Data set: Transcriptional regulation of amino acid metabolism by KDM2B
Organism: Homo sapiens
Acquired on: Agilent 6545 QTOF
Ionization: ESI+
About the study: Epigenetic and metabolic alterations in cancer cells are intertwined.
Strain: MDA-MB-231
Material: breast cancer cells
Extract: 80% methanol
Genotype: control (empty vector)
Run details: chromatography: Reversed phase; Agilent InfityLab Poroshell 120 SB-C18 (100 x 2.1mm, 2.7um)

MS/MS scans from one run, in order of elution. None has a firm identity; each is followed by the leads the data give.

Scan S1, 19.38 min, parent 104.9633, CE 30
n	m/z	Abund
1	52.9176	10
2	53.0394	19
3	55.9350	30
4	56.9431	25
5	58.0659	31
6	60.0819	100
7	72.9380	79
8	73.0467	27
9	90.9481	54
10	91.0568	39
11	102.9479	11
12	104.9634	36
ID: Probably not a sample metabolite as such: iron adduct ion, FeCH5O2+.

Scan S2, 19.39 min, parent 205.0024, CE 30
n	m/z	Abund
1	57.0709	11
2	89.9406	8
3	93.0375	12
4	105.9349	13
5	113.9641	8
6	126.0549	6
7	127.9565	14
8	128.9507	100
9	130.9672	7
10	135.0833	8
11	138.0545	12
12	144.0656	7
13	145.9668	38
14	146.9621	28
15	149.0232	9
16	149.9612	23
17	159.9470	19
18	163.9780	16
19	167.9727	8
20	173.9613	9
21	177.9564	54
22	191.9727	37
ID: Reads as inorganic or metal-containing ion.

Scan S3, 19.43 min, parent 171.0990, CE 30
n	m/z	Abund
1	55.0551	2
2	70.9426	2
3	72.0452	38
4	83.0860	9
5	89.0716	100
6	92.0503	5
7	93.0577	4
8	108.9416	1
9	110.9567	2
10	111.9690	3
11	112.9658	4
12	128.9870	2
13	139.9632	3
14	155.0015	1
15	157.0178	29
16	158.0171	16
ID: Best ion formula, uncertain: C12H12N+. What was isolated is the M+1 isotope of that ion.

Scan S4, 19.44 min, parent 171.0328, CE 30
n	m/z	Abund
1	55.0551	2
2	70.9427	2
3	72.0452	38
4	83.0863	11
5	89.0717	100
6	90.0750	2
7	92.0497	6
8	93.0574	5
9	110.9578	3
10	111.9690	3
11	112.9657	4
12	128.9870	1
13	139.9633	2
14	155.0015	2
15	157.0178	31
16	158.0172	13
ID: By mass alone: 92.0497 C6H6N+. The spectrum may be mixed.

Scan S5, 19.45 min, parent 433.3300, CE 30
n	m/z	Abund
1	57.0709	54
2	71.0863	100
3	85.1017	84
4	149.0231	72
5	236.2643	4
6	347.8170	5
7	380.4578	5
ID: Likely formula C27H44O4 ([M+H]+, ion C27H45O4+). Class: Benzene and substituted derivatives.
Chance of each structure for C27H44O4 [M+H]+: CC(C)CCCCCCCOC(=O)c1ccccc1C(=O)OCCCCCCC(C)C 0.14; 2-O-decyl 1-O-nonyl benzene-1,2-dicarboxylate, CCCCCCCCCCOC(=O)c1ccccc1C(=O)OCCCCCCCCC 0.09; something else 0.77
Fragment ions: 149.0231: C8H5O3+; 85.1017: C6H13+; 71.0863: C5H11+; 57.0709: C4H9+

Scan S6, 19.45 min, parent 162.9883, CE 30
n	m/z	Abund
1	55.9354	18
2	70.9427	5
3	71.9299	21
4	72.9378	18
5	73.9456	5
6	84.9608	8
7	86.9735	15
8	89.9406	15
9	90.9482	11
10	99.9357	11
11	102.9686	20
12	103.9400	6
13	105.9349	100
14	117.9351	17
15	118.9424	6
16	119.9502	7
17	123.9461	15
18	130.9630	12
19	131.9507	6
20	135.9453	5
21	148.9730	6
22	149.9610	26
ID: Reads as inorganic or metal-containing ion.

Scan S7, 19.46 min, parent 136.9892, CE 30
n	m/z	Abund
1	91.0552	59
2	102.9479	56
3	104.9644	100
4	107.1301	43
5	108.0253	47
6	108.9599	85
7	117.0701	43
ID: Reads as inorganic or metal-containing ion. This scan alone may not settle the call.

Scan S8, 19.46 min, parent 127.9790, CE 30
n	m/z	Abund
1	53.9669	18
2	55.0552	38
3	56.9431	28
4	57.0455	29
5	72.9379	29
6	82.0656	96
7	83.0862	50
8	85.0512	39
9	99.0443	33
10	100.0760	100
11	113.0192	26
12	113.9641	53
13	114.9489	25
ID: Probably not a sample metabolite as such: iron adduct ion, FeC3H6NO+. This scan alone may not settle the call.

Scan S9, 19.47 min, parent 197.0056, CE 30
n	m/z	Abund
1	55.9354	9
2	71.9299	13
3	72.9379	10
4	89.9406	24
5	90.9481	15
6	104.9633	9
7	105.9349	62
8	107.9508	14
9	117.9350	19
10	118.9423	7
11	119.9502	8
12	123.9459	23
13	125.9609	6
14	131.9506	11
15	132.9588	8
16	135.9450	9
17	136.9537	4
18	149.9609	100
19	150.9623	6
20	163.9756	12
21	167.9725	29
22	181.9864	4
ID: Reads as inorganic or metal-containing ion.

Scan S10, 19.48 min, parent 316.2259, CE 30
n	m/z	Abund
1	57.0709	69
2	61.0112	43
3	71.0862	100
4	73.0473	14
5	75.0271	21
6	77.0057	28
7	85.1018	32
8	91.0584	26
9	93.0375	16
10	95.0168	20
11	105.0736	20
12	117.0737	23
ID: By mass alone: 85.1018 C6H13+, 71.0862 C5H11+.

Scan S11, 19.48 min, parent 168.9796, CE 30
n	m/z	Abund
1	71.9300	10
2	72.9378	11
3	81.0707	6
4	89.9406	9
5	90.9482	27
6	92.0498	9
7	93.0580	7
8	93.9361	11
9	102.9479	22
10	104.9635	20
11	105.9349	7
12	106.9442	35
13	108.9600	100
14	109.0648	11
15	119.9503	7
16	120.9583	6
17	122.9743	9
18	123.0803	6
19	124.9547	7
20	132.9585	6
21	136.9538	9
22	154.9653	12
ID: Reads as inorganic or metal-containing ion.

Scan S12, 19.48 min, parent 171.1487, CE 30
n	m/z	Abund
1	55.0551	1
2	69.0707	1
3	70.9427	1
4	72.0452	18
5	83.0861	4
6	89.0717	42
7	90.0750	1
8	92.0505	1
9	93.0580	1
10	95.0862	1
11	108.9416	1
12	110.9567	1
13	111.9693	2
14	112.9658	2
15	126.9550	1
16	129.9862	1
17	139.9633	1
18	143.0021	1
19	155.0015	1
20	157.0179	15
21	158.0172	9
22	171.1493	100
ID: [M+H]+ of C9H18N2O; best candidate, uncertain: 3-Cyclohexyl-1,1-dimethylurea, CN(C)C(=O)NC1CCCCC1.
Chance of each structure for C9H18N2O [M+H]+: 3-Cyclohexyl-1,1-dimethylurea, CN(C)C(=O)NC1CCCCC1 0.63; something else 0.37
Fragment ions: 171.1493: precursor; 89.0717: C3H9N2O+ (loss of C6H10); 83.0861: C6H11+ (loss of C3H8N2O); 72.0452: C3H6NO+ (loss of C6H13N)

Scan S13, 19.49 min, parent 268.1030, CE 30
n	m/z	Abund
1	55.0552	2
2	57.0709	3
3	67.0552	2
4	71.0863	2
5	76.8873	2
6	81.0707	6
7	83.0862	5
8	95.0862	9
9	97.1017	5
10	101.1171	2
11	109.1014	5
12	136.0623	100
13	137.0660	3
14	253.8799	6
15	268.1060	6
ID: [M+H]+ of C10H13N5O4; best candidate, uncertain: Adenosine, Nc1ncnc2c1ncn2C1OC(CO)C(O)C1O. Class: Purine nucleosides.
Chance of each structure for C10H13N5O4 [M+H]+: Adenosine, Nc1ncnc2c1ncn2C1OC(CO)C(O)C1O 0.54; something else 0.46
Fragment ions: 268.1060: precursor; 136.0623: C5H6N5+; 97.1017: C7H13+; 95.0862: C7H11+; 83.0862: C6H11+; 81.0707: C6H9+

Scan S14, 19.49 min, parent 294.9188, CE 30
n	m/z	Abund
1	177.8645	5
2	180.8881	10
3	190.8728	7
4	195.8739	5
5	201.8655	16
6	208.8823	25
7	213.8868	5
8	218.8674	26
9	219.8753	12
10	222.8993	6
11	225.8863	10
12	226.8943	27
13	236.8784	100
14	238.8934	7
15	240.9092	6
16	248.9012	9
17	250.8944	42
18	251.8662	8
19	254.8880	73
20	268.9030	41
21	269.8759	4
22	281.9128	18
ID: Reads as inorganic or metal-containing ion.

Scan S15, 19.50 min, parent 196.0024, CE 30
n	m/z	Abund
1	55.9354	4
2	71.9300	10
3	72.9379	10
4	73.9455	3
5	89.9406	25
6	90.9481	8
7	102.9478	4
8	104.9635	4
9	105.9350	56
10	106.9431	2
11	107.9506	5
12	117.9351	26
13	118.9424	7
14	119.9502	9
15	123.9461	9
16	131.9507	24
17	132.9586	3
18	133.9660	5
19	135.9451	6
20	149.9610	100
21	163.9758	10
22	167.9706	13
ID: Reads as inorganic or metal-containing ion.

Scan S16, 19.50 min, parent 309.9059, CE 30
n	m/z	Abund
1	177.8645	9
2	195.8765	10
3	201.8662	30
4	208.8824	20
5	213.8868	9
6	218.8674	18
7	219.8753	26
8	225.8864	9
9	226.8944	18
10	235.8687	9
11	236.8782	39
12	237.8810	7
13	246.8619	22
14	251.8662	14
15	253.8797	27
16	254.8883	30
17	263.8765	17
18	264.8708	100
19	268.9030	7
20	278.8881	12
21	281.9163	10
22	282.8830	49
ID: Reads as inorganic or metal-containing ion.

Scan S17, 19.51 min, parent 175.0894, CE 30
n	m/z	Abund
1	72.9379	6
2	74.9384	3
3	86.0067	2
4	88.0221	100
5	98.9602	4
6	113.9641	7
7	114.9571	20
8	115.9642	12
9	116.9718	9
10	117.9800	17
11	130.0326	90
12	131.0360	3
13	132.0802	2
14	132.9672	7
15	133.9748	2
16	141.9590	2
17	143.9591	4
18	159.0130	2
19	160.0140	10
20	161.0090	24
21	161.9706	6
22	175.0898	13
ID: Likely formula C7H14N2OS ([M+H]+, ion C7H15N2OS+).
Chance of each structure for C7H14N2OS [M+H]+: N,N-dimethylmorpholine-4-carbothioamide, CN(C)C(=S)N1CCOCC1 0.35; something else 0.65
Fragment ions: 175.0898: precursor; 130.0326: C5H8NOS+ (loss of C2H7N); 88.0221: C3H6NS+ (loss of C4H9NO)

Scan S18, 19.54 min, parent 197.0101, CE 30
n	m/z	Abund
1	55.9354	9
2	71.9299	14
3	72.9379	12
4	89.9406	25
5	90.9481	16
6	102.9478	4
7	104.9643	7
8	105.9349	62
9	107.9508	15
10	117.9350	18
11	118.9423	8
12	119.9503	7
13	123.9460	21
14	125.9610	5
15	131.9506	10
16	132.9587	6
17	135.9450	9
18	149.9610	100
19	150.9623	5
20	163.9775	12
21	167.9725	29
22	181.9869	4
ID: Reads as inorganic or metal-containing ion.

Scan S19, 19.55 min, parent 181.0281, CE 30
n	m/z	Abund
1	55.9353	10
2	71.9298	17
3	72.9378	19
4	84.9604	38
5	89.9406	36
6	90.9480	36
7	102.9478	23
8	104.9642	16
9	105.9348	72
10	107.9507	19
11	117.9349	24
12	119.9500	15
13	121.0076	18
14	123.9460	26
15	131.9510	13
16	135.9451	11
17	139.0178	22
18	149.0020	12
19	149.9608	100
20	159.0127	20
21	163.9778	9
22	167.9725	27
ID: Reads as inorganic or metal-containing ion.

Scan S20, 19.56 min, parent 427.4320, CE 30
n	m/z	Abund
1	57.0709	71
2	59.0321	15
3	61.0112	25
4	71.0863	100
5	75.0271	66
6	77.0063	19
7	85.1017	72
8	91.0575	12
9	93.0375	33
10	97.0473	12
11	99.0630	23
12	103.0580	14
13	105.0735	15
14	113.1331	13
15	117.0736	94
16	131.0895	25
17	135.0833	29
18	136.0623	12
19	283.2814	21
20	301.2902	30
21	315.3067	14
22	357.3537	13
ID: By mass alone: 136.0623 C5H6N5+, 113.1331 C8H17+, 85.1017 C6H13+, 71.0863 C5H11+. Ranked ion formulas (unconfirmed): C28H59S+, score 0.11.

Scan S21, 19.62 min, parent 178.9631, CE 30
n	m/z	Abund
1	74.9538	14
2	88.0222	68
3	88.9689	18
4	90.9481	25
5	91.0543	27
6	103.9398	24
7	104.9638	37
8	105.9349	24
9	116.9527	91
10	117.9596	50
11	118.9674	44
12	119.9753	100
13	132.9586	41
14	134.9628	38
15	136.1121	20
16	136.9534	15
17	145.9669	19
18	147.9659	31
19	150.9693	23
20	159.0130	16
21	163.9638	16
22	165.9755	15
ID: Reads as inorganic or metal-containing ion.

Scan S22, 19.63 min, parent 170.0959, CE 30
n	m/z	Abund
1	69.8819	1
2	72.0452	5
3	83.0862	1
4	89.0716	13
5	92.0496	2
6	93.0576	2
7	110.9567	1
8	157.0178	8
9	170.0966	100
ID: Ion formula C12H12N+; adduct and structure open.
